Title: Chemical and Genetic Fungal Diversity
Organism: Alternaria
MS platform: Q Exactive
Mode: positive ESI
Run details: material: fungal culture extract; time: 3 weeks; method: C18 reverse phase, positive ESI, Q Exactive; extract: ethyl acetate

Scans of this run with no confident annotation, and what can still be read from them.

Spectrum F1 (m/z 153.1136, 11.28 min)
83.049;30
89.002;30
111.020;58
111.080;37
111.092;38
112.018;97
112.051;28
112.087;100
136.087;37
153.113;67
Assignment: Ion formula C7H13N4+; adduct and structure open.

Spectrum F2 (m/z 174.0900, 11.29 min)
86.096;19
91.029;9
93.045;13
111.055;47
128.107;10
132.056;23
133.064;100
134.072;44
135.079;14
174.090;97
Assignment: Fragments with one fitting formula: 134.072 C7H8N3+, 132.056 C7H6N3+, 86.096 C5H12N+. Often a marker: 86.096 (leucine or isoleucine immonium); isomers are possible.

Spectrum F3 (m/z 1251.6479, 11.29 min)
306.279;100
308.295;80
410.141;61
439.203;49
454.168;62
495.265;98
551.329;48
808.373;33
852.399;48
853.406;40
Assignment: No confident match or formula.

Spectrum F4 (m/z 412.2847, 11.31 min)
69.070;10 (C5H9+)
143.086;11 (C11H11+)
170.118;16 (C9H16NO2+)
182.118;71 (C10H16NO2+)
196.097;10 (C10H14NO3+)
213.164;12 (C16H21+ (loss of C10H17NO3))
214.107;100
225.164;8 (C17H21+ (loss of C9H17NO3))
394.274;15 (C26H36NO2+ (loss of H2O))
412.285;33 (C26H38NO3+ (precursor))
Assignment: Ion formula C26H38NO3+; adduct and structure open. Class: Prenol lipids.

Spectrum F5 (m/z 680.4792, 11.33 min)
383.141;24 (C22H24O4P+)
439.203;55 (C26H32O4P+)
495.266;100 (C30H40O4P+ (loss of C12H27N))
496.270;18
551.329;43 (C34H48O4P+ (loss of C8H19N))
552.333;10
607.391;37 (C38H56O4P+ (loss of C4H11N))
608.395;10
663.454;30 (C42H64O4P+ (loss of NH3))
664.457;9
Assignment: Likely Tris(2,4-di-tert-butylphenyl)phosphate, CC(C)(C)c1ccc(OP(=O)(Oc2ccc(C(C)(C)C)cc2C(C)(C)C)Oc2ccc(C(C)(C)C)cc2C(C)(C)C)c(C(C)(C)C)c1 (C42H63O4P, [M+NH4]+). Class: Organic phosphoric acids and derivatives.
Structure candidates for C42H63O4P [M+NH4]+, most likely first: 86% Tris(2,4-di-tert-butylphenyl)phosphate, CC(C)(C)c1ccc(OP(=O)(Oc2ccc(C(C)(C)C)cc2C(C)(C)C)Oc2ccc(C(C)(C)C)cc2C(C)(C)C)c(C(C)(C)C)c1 | 14% other

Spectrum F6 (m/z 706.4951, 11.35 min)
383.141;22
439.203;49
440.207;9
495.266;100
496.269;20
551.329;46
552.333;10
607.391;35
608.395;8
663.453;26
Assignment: Ranked ion formulas (unconfirmed): C46H64N3O3+ 0.17.

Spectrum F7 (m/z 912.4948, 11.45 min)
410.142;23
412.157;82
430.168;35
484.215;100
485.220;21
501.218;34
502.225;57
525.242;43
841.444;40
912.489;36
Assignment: Unassigned.

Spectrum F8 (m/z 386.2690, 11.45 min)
95.086;13 (C7H11+)
170.118;46 (C9H16NO2+)
173.133;27 (C13H17+)
175.148;10 (C13H19+)
191.180;13 (C14H23+ (loss of C10H13NO3))
196.134;27 (C11H18NO2+ (loss of C13H18O))
214.108;100
247.167;11
368.259;53 (C24H34NO2+ (loss of H2O))
386.269;81 (C24H36NO3+ (precursor))
Assignment: Likely formula C24H35NO3 ([M+H]+, ion C24H36NO3+).
